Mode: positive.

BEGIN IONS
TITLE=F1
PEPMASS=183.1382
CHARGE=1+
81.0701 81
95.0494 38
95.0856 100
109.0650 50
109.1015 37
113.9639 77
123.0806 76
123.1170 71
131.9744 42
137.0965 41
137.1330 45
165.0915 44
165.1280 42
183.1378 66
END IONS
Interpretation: Ion C11H19O2+, likely [M+H]+ of C11H18O2; structure open. Retention time: 9.0 min.
Peak assignments: 81.0701 C6H9+ | 95.0494 C6H7O+ (C5H12O lost) | 95.0856 C7H11+ (C4H8O2 lost) | 109.0650 C7H9O+ (C4H10O lost) | 109.1015 C8H13+ (C3H6O2 lost) | 123.0806 C8H11O+ (C3H8O lost) | 123.1170 C9H15+ (C2H4O2 lost) | 137.0965 C9H13O+ (C2H6O lost) | 137.1330 C10H17+ (CH2O2 lost) | 165.1280 C11H17O+ (H2O lost) | 183.1378 C11H19O2+ precursor

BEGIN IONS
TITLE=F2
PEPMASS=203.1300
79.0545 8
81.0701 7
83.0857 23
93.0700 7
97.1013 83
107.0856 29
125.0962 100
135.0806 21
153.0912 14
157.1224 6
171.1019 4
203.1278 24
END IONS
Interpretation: Ion C10H19O4+, likely [M+H]+ of C10H18O4; structure open. Retention time: 9.3 min.
Peak assignments: 79.0545 C6H7+ | 81.0701 C6H9+ | 83.0857 C6H11+ | 93.0700 C7H9+ | 97.1013 C7H13+ | 107.0856 C8H11+ (C2H8O4 lost) | 125.0962 C8H13O+ (C2H6O3 lost) | 135.0806 C9H11O+ (CH8O3 lost) | 153.0912 C9H13O2+ (CH6O2 lost) | 157.1224 C9H17O2+ (CH2O2 lost) | 203.1278 C10H19O4+ precursor

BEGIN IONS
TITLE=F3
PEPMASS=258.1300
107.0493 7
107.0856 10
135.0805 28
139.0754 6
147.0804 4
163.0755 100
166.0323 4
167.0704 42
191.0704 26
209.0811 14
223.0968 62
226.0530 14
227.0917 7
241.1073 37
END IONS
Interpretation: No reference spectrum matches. Formula: undetermined. Low-mass fragments fit 107.0856 C8H11+. Retention time: 6.2 min.

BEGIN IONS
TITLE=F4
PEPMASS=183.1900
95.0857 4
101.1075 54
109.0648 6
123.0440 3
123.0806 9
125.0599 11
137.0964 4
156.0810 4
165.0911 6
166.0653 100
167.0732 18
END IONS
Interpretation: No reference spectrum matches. Formula: undetermined. Retention time: 4.5 min.

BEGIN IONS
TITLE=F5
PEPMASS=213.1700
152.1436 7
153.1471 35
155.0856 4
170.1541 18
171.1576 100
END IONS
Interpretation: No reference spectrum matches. Formula: undetermined. Low-mass fragments fit 170.1541 C10H20NO+. Retention time: 5.2 min.

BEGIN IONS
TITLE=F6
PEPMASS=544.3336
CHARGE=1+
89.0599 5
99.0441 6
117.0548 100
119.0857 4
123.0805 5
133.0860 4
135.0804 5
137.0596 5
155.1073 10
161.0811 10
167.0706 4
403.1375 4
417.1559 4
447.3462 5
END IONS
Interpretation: Ion C24H50NO12+, likely [M+NH4]+ of C24H46O12; structure open. This scan alone may not settle the call. Retention time: 6.8 min.
Peak assignments: 89.0599 C4H9O2+ | 99.0441 C5H7O2+ | 117.0548 C5H9O3+ | 119.0857 C9H11+ | 123.0805 C8H11O+ | 133.0860 C6H13O3+ | 135.0804 C9H11O+ | 137.0596 C8H9O2+ | 155.1073 C9H15O2+ | 161.0811 C7H13O4+ | 167.0706 C9H11O3+
Ranked candidates for C24H46O12 [M+NH4]+: C=CCOCCOCCOCCOCCOCCOCCOCCOCCOCCOCC(=O)OC: 0.35 | COC(=O)COCCOCCOCCOCCOCCOCCOCCOCCOC1CCCCO1: 0.03 | none of these: 0.62

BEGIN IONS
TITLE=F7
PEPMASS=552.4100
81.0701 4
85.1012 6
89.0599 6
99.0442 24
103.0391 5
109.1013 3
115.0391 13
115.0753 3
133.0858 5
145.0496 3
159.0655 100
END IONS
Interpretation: Ion C28H58NO9+, likely [M+NH4]+ of C28H54O9; structure open. Class: Carboxylic acids and derivatives. Retention time: 11.2 min.
Peak assignments: 85.1012 C6H13+ | 89.0599 C4H9O2+ | 99.0442 C5H7O2+ | 103.0391 C4H7O3+ | 115.0391 C5H7O3+ | 133.0858 C6H13O3+ | 159.0655 C7H11O4+
Ranked candidates for C28H54O9 [M+NH4]+: CCCCCCCCCCCCCOCCOCCOCCOCCOCCOC(=O)CCC(=O)OC (in silico): 0.14 | CCCCCCCCCCCCCOCCOCCOCCOCCOCCOC(=O)CCCC(=O)O (in silico): 0.03 | none of these: 0.83

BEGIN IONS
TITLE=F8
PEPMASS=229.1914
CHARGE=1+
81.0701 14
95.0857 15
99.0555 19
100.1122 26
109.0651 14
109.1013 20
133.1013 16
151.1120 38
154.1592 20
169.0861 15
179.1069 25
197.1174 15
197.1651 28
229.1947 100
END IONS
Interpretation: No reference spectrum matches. Candidate ion formulas, none certain: C12H25N2O2+ (score 0.74, explains 76%). If right, neutral C12H24N2O2, [M+H]+. Assuming C12H25N2O2+: fragment formulas: 197.1651 C11H21N2O+, 154.1592 C10H20N+, 151.1120 C10H15O+, 133.1013 C10H13+, 109.1013 C8H13+, 109.0651 C7H9O+, 100.1122 C6H14N+, 99.0555 C4H7N2O+, 95.0857 C7H11+, 81.0701 C6H9+. Losses from the precursor: CH4O to 197.1651, C2H5NO2 to 154.1592. Retention time: 7.5 min.

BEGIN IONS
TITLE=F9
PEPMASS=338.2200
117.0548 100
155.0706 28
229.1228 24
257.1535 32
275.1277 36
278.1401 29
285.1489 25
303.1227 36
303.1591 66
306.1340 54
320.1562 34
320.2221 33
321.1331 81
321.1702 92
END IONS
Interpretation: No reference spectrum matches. Formula: undetermined. Low-mass fragments fit 117.0548 C5H9O3+. Retention time: 6.4 min.

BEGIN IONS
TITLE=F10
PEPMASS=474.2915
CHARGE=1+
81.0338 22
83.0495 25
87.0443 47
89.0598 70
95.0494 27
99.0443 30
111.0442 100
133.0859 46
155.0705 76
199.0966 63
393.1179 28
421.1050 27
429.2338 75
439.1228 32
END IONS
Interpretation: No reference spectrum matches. Candidate ion formulas, none certain: C20H44NO11+ (score 0.47, explains 83%). Losses from the precursor: C2H7N to 429.2338. Low-mass fragments fit 155.0705 C8H11O3+, 133.0859 C6H13O3+, 111.0442 C6H7O2+, 99.0443 C5H7O2+, 95.0494 C6H7O+, 89.0598 C4H9O2+, 87.0443 C4H7O2+, 83.0495 C5H7O+, 81.0338 C5H5O+. Retention time: 3.0 min.

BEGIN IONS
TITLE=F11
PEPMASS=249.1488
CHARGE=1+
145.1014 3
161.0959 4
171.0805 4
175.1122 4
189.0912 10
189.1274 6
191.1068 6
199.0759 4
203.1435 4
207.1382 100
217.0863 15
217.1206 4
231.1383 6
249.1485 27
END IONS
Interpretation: Ion formula C15H21O3+; adduct and structure open. Class: Prenol lipids. This scan alone may not settle the call. Retention time: 8.4 min.
Peak assignments: 161.0959 C11H13O+ (C4H8O2 lost) | 171.0805 C12H11O+ (C3H10O2 lost) | 189.0912 C12H13O2+ (C3H8O lost) | 189.1274 C13H17O+ (C2H4O2 lost) | 191.1068 C12H15O2+ (C3H6O lost) | 207.1382 C13H19O2+ (C2H2O lost) | 231.1383 C15H19O2+ (H2O lost) | 249.1485 C15H21O3+ precursor

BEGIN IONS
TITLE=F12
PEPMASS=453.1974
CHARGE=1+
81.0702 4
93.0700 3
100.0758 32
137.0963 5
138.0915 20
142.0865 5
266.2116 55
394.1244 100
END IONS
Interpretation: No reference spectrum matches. Formula: undetermined. Losses from the precursor: C3H9N to 394.1244. Low-mass fragments fit 138.0915 C8H12NO+, 137.0963 C9H13O+, 100.0758 C5H10NO+. Retention time: 7.8 min.

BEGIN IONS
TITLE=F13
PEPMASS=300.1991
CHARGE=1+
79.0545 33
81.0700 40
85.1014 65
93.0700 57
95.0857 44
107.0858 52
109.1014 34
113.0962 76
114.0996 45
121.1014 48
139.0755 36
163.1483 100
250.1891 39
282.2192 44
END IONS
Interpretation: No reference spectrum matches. Candidate ion formulas, none certain: C16H30NO2S+ (score 0.14, explains 65%). Low-mass fragments fit 163.1483 C12H19+, 139.0755 C8H11O2+, 121.1014 C9H13+, 113.0962 C7H13O+, 109.1014 C8H13+, 107.0858 C8H11+, 95.0857 C7H11+, 93.0700 C7H9+, 85.1014 C6H13+, 81.0700 C6H9+, 79.0545 C6H7+. Retention time: 8.4 min.

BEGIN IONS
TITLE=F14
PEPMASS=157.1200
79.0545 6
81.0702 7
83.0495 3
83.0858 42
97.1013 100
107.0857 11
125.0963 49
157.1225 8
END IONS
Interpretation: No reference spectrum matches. Formula: undetermined. Low-mass fragments fit 83.0858 C6H11+, 81.0702 C6H9+. Retention time: 6.2 min.

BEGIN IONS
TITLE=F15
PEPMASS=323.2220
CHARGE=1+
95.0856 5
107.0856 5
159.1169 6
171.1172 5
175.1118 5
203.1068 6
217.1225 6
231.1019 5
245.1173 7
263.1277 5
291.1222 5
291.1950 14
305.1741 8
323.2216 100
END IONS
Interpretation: Ion formula C19H31O4+; adduct and structure open. This scan alone may not settle the call. Retention time: 7.5 min.
Peak assignments: 95.0856 C7H11+ | 107.0856 C8H11+ | 159.1169 C12H15+ | 171.1172 C13H15+ | 175.1118 C12H15O+ | 291.1950 C18H27O3+ (CH4O lost) | 323.2216 C19H31O4+ precursor

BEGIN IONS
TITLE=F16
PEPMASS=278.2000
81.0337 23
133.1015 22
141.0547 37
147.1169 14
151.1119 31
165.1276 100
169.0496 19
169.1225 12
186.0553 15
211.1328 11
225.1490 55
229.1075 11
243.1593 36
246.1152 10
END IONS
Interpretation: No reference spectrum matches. Formula: undetermined. Retention time: 6.7 min.

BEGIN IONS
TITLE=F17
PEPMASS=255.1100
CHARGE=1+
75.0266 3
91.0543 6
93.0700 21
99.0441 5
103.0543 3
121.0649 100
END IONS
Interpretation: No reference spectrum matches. Formula: undetermined. Low-mass fragments fit 121.0649 C8H9O+, 93.0700 C7H9+, 91.0543 C7H7+. Retention time: 4.4 min.

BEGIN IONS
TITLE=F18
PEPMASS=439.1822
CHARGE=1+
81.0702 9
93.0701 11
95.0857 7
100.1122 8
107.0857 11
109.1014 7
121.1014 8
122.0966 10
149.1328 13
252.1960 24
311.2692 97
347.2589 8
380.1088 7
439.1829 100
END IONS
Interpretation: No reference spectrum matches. Formula: undetermined. Low-mass fragments fit 149.1328 C11H17+, 122.0966 C8H12N+, 121.1014 C9H13+, 109.1014 C8H13+, 107.0857 C8H11+, 100.1122 C6H14N+, 95.0857 C7H11+, 93.0701 C7H9+, 81.0702 C6H9+. Retention time: 7.9 min.

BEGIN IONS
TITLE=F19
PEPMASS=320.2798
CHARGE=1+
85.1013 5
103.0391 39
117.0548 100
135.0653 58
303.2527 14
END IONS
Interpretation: [M+NH4]+ of C17H34O4; a weak lead is methyl 2-(2-dodecoxyethoxy)acetate, CCCCCCCCCCCCOCCOCC(=O)OC or something close to it. Retention time: 11.2 min.
Peak assignments: 85.1013 C6H13+ | 103.0391 C4H7O3+ | 117.0548 C5H9O3+ | 135.0653 C5H11O4+ | 303.2527 C17H35O4+ (NH3 lost)
Ranked candidates for C17H34O4 [M+NH4]+: methyl 2-(2-dodecoxyethoxy)acetate, CCCCCCCCCCCCOCCOCC(=O)OC: 0.42 | none of these: 0.58

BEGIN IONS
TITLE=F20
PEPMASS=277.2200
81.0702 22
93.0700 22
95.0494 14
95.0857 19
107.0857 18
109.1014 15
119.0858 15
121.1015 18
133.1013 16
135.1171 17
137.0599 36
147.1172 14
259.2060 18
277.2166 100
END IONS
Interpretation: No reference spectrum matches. Candidate ion formulas, none certain: C15H33O2S+ (score 0.40, explains 86%). Retention time: 10.6 min.

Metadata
Source given for the study: environmental samples
Acquired on: Q Exactive
Preparation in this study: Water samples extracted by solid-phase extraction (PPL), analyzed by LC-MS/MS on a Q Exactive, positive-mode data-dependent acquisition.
Extract: solid-phase extraction (PPL)
Setting: coral reef, Moorea
Material: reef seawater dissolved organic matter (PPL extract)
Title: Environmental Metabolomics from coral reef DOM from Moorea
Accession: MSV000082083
